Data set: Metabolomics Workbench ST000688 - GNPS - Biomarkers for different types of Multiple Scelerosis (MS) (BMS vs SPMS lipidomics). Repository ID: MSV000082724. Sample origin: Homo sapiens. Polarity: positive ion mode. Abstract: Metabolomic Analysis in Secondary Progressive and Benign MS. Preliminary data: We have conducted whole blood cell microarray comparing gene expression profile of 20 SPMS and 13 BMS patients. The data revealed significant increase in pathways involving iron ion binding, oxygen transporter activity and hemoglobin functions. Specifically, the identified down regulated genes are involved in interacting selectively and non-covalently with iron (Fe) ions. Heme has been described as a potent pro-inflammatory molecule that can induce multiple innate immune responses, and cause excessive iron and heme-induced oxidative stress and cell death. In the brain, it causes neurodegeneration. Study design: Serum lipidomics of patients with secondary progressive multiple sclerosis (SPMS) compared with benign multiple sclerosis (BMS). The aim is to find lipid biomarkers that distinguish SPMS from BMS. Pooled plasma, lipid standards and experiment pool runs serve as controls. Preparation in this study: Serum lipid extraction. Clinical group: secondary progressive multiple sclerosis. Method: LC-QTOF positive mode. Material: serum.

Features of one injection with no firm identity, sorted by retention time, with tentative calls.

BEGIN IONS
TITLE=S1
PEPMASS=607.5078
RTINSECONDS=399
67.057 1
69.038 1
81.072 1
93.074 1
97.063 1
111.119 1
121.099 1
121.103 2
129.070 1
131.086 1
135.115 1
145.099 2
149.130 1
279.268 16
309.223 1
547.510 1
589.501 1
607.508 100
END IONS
Small ions: 131.086 C10H11+, 129.070 C10H9+. Formula: undetermined. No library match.

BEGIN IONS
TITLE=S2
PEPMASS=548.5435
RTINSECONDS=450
224.233 2
236.235 17 C16H30N+
252.267 8 C17H34N+
254.249 2 C16H32NO+
264.269 47 C18H34N+
282.280 8 C18H36NO+
518.528 5 C35H68NO+
530.527 12 C36H68NO+
548.540 100 precursor
END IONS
Probably Cer 36:1;O2, C36H71NO3, as [M+H-H2O]+. (p = 0.74)

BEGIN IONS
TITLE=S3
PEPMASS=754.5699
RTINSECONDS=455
294.314 2 C20H40N+
335.257 1
362.281 1
363.290 34 C23H39O3+
364.259 1
383.144 1
391.323 1
392.292 18
439.205 5
466.327 1 C23H49NO6P+
486.298 2 C25H45NO6P+
495.267 10
551.330 2
571.510 1
613.554 10 C41H73O3+
695.519 3
736.562 2 C43H79NO6P+
754.574 100 precursor
END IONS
A weak lead: PE O-38:4, C43H80NO7P, [M+H]+. (p = 0.58)

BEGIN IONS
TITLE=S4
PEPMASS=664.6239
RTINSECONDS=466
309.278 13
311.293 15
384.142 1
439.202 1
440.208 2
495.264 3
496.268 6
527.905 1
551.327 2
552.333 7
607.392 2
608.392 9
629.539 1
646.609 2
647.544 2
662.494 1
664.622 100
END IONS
C42H82NO4+; most likely C42H82NO4 as [M]+. No structure assigned.

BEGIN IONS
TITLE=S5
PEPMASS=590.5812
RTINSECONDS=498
177.111 1
224.238 7 C15H30N+
236.236 29 C16H30N+
238.252 2 C16H32N+
247.207 2 C17H27O+
250.252 10 C17H32N+
252.267 2 C17H34N+
254.246 4 C16H32NO+
264.267 3 C18H34N+
268.264 2 C17H34NO+
291.233 2 C19H31O2+
354.376 1
572.572 7 C39H74NO+
572.590 1
573.394 3
590.586 100 precursor
END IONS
A weak lead: Cer 39:1;O2, C39H77NO3, [M+H-H2O]+. (p = 0.55)

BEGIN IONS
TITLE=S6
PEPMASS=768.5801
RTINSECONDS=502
124.997 1
184.073 20
310.311 1 C20H40NO+
341.306 1 C21H41O3+
563.532 2
627.534 4
709.500 12
766.164 1
768.587 100 precursor
END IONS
Tentative composition C42H84NNaO7P+. (p = 0.72)

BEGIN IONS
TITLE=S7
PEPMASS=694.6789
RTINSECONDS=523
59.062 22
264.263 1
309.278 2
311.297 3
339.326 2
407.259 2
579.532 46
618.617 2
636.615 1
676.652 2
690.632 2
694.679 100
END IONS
Likely inorganic or metal-containing ion. (p = 0.80)

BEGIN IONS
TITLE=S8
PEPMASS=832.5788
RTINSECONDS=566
146.983 1 C4H4O4P+
184.072 5
185.076 1
262.250 3 C16H33NNa+
264.269 1 C18H34N+
521.460 3
523.469 2
528.517 4 C36H66NO+
546.531 1
649.514 12
649.572 1
773.507 15 C43H75NaO8P+
815.481 1
815.591 2
822.731 3
829.896 1
832.583 100 precursor
END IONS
C46H84NNaO8P+; most likely C46H84NO8P as [M+Na]+. No structure assigned. (p = 0.75)

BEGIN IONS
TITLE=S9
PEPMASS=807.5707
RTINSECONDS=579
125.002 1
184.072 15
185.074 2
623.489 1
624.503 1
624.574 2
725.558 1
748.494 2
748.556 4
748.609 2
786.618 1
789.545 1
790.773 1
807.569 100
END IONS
A weak lead: PC 38:6, C46H80NO8P, [M+H]+. The selected precursor is its M+1 isotope peak. (p = 0.51)

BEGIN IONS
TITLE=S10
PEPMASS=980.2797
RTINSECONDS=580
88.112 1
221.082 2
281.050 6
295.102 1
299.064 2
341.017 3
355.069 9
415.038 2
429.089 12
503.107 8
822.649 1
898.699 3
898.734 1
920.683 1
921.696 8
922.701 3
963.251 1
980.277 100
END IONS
Losses from the precursor: NH3 to 963.251. Small ions: 88.112 C5H14N+. Formula: undetermined. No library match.

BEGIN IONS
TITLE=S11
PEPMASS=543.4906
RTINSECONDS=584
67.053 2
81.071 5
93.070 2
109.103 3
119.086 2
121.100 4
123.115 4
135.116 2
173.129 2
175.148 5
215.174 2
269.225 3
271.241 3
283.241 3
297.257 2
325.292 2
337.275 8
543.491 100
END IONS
Small ions: 119.086 C9H11+, 93.070 C7H9+, 81.071 C6H9+. Candidate ion formulas, none certain: C35H63N2O2+, score 0.20. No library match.

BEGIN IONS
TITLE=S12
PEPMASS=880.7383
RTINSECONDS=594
135.116 9 C10H15+
149.130 9
184.072 21 C9H12O4+•
197.079 86 C10H13O4+
237.111 11 C13H17O4+
339.294 10 C24H37N+•
535.468 24 C34H63O4+
559.470 15 C36H63O4+
561.488 11 C36H65O4+
573.486 7 C37H65O4+
575.499 9 C37H67O4+
623.501 13 C41H67O4+
625.519 13 C41H69O4+
798.658 8 C50H88NO6+
845.681 13
862.798 22
863.692 100
877.717 15
END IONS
Ion formula C56H98NO6+; adduct and structure open. Likely class: Glycerolipids. A better scan would help confirm this. (p = 0.95)

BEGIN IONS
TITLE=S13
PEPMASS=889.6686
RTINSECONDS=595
575.502 12 C37H67O4+
576.505 27 C39H69K+•
577.517 48 C37H69O4+
578.521 100 C39H71K+•
590.484 2
601.514 4
602.519 9
604.537 3
616.505 3
872.739 21
889.667 88 precursor
END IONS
Tentative composition C55H94KO6+.

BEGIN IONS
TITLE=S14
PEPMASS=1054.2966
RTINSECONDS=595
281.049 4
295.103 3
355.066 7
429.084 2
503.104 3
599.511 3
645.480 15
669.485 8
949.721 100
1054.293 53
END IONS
Likely siloxane background ion. A better scan would help confirm this. (p = 0.93)

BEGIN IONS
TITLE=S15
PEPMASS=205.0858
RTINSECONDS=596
57.073 3
65.039 5 C5H5+
119.976 2
121.028 11 C7H5O2+
122.940 5
127.959 3
128.958 4
140.951 3
145.005 3
149.023 100 C8H5O3+
163.968 20
169.968 4
170.967 3
205.089 2
END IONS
[M+H-H2O]+ of C12H14O4; probably Monobutyl phthalate, CCCCOC(=O)c1ccccc1C(=O)O or a near isomer. Likely class: Benzene and substituted derivatives. (p = 0.83).
Chance of each structure for C12H14O4 [M+H-H2O]+: Monobutyl phthalate, CCCCOC(=O)c1ccccc1C(=O)O, p=0.39; something else, p=0.61

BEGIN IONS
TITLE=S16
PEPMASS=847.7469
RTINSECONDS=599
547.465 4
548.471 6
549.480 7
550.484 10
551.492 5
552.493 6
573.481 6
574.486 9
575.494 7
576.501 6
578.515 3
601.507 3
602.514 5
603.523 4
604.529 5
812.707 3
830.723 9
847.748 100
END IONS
Losses from the precursor: NH3 to 830.723, H2O + NH3 to 812.707. Formula: undetermined. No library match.

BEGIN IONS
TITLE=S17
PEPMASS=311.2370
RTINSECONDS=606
119.086 4 C9H11+
131.086 8 C10H11+
141.068 4
143.086 6 C11H11+
147.115 5 C11H15+
157.103 6
169.100 6 C13H13+
171.116 5 C13H15+
173.131 5 C13H17+
181.098 7
197.133 6 C15H17+
201.163 6 C15H21+
209.132 4 C16H17+
215.178 9 C16H23+
227.178 13 C17H23+
250.984 5
293.226 27 C22H29+
311.237 100 precursor
END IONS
A weak lead: FA 22:6, C22H32O2, [M+H-H2O]+. (p = 0.63)

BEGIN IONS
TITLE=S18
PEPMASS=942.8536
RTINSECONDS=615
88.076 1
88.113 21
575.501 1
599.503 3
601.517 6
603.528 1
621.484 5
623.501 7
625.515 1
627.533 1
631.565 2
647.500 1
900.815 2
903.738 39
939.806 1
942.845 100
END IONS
Tentative composition C60H112NO6+.

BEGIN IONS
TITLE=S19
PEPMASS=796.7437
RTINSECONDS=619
184.072 4
495.438 2
523.471 91 C33H63O4+
537.486 8 C34H65O4+
551.502 47 C35H67O4+
579.530 2
796.737 100 precursor
END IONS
Tentative composition C49H98NO6+.

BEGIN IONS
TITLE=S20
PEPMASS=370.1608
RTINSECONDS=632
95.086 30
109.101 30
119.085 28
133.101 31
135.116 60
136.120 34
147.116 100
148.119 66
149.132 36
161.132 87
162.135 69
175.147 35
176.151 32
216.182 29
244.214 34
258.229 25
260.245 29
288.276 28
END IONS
Small ions: 161.132 C12H17+, 147.116 C11H15+, 133.101 C10H13+, 119.085 C9H11+, 109.101 C8H13+, 95.086 C7H11+. Formula: undetermined. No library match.

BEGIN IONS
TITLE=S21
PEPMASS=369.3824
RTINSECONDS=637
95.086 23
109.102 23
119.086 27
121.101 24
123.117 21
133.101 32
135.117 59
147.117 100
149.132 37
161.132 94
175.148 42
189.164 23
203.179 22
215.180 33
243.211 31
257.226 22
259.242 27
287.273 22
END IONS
Small ions: 161.132 C12H17+, 149.132 C11H17+, 147.117 C11H15+, 135.117 C10H15+, 133.101 C10H13+, 123.117 C9H15+, 121.101 C9H13+, 119.086 C9H11+, 109.102 C8H13+, 95.086 C7H11+. Candidate ion formulas, none certain: C23H49N2O+, score 0.20. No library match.

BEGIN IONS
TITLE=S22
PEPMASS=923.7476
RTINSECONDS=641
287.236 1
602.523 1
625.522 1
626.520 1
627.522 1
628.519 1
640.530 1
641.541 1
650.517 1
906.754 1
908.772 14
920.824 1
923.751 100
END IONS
Tentative composition C57H104KO6+. Another ion of the same compound would help confirm this.

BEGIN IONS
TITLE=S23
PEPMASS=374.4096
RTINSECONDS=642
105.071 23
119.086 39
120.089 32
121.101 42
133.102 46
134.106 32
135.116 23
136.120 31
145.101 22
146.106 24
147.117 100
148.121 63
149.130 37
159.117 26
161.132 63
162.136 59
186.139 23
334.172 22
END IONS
Small ions: 161.132 C12H17+, 159.117 C12H15+, 147.117 C11H15+, 145.101 C11H13+, 133.102 C10H13+, 121.101 C9H13+, 119.086 C9H11+, 105.071 C8H9+. Formula: undetermined. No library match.

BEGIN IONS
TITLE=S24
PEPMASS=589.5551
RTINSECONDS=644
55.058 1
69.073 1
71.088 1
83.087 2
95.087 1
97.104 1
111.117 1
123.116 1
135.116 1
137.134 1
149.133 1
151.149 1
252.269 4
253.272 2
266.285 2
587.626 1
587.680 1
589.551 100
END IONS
Small ions: 151.149 C11H19+, 149.133 C11H17+, 111.117 C8H15+. Formula: undetermined. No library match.

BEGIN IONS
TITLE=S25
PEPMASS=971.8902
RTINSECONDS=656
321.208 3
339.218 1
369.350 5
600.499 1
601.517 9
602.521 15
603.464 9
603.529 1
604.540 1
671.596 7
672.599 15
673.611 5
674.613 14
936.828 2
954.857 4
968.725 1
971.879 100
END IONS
Tentative composition C62H116NO6+. The selected precursor is its M+1 isotope peak. (p = 0.61)
